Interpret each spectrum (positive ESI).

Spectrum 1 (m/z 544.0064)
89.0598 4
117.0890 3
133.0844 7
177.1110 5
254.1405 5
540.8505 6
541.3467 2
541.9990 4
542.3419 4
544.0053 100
By mass alone: 89.0598 C4H9O2+. No confident formula. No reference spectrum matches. It comes off at 439 s.

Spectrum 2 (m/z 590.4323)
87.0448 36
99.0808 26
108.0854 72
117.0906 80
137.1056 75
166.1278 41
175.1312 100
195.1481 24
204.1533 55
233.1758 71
By mass alone: 117.0906 C6H13O2+, 99.0808 C6H11O+. No confident formula. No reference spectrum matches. It comes off at 439 s.

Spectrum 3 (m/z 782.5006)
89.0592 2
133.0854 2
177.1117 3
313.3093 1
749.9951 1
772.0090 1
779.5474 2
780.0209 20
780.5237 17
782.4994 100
By mass alone: 133.0854 C6H13O3+, 89.0592 C4H9O2+. No confident formula. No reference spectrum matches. It comes off at 439 s.

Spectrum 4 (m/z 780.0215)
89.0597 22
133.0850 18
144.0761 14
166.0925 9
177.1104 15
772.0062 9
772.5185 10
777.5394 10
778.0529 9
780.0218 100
By mass alone: 144.0761 C5H10N3O2+, 89.0597 C4H9O2+. No confident formula. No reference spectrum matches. It comes off at 440 s.

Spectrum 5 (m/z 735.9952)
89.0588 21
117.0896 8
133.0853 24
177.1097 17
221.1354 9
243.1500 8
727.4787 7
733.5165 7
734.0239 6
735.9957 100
By mass alone: 133.0853 C6H13O3+, 89.0588 C4H9O2+. No confident formula. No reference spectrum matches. It comes off at 440 s.

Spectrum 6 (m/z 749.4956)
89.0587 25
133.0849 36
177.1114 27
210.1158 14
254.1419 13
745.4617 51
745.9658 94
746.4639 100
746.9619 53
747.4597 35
By mass alone: 89.0587 C4H9O2+. No confident formula. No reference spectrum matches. It comes off at 441 s.

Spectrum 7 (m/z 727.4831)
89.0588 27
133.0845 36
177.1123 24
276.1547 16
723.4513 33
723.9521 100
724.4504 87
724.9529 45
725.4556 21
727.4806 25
By mass alone: 89.0588 C4H9O2+. No confident formula. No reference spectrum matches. It comes off at 441 s.

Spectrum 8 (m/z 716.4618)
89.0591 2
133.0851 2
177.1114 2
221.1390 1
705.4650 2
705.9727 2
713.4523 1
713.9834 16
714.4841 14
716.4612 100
Ion formula probably C34H70NO12S+. This scan alone may not settle the call. It comes off at 442 s.

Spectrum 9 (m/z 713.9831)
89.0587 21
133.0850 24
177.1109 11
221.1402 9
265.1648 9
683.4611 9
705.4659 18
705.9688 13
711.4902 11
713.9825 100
By mass alone: 89.0587 C4H9O2+. No confident formula. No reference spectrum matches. It comes off at 442 s.

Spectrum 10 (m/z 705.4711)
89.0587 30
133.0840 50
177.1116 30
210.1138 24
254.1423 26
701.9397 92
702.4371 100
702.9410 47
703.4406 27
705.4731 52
By mass alone: 89.0587 C4H9O2+. No confident formula. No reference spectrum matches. It comes off at 442 s.

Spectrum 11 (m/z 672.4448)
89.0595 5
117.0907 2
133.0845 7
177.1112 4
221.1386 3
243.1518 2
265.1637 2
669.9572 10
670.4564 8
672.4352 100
By mass alone: 117.0907 C6H13O2+, 89.0595 C4H9O2+. No confident formula. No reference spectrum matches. It comes off at 443 s.

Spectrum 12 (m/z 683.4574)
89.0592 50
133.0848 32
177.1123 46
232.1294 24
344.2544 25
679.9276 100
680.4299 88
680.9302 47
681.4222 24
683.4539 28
By mass alone: 89.0592 C4H9O2+. No confident formula. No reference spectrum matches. It comes off at 443 s.

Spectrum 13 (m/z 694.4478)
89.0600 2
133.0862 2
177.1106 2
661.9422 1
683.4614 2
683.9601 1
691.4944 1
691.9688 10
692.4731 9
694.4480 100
By mass alone: 133.0862 C6H13O3+, 89.0600 C4H9O2+. No confident formula. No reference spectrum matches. It comes off at 444 s.

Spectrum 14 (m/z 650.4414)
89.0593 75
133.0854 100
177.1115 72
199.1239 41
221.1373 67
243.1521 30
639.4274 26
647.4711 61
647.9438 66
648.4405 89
A weak lead: PC 25:1;O, C33H64NO9P, [M+H]+. This scan alone may not settle the call. Confidence 0.56. It comes off at 444 s.

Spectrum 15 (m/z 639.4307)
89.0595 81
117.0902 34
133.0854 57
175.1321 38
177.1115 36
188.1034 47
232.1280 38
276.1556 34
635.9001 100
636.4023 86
By mass alone: 133.0854 C6H13O3+, 89.0595 C4H9O2+. No confident formula. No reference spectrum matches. It comes off at 445 s.
